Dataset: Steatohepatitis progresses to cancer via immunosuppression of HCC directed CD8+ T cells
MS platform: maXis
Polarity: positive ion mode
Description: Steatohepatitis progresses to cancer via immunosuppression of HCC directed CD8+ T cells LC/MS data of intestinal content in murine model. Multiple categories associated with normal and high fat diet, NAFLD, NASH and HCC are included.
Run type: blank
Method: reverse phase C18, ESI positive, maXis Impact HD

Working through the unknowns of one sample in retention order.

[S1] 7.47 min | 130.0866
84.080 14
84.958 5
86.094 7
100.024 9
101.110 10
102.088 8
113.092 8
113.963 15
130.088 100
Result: Likely formula C6H11NO2 ([M+H]+, ion C6H12NO2+).

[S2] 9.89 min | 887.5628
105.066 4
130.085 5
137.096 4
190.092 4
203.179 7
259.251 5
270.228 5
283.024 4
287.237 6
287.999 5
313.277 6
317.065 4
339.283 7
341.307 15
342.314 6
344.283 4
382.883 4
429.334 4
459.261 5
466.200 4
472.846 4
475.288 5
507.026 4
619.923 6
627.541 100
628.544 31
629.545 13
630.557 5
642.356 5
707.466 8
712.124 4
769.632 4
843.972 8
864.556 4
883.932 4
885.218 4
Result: Probably PI 38:4, C47H83O13P, as [M+H]+.
Annotated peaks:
  m/z 341.307 C21H41O3+
  m/z 313.277 C19H37O3+
  m/z 287.237 C20H31O+
  m/z 203.179 C15H23+

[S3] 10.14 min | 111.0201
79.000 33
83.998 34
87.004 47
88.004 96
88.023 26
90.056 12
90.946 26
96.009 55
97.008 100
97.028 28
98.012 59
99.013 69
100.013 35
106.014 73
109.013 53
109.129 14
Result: Small ions: 96.009 C4H2NO2+.

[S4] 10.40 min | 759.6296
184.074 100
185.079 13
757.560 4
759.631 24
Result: Probably SM 38:1;O2, C43H87N2O6P, as [M+H]+. This scan alone may not settle the call.

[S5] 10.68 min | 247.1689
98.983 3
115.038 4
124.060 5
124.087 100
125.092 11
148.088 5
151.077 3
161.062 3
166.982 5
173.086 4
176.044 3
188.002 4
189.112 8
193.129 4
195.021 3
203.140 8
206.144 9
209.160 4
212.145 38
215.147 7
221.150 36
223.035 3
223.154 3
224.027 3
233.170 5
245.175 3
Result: Tentative composition C12H19N6+. This spectrum alone may not be enough to confirm it.
Annotated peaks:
  m/z 221.150 C10H17N6+
  m/z 189.112 C10H13N4+
  m/z 148.088 C8H10N3+
  m/z 124.087 C6H10N3+

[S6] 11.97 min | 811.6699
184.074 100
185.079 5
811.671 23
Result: Tentatively the lipid SM 42:3;O2 (C47H91N2O6P, [M+H]+).

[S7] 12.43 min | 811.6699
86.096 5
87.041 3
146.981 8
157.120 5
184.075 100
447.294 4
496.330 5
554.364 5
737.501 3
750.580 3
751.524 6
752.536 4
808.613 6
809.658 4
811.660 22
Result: Probably SM 42:3;O2, C47H91N2O6P, as [M+H]+.
Annotated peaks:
  m/z 86.096 C5H12N+

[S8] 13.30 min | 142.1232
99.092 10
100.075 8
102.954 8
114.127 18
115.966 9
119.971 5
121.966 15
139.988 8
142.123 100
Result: Tentative composition C8H16NO+.
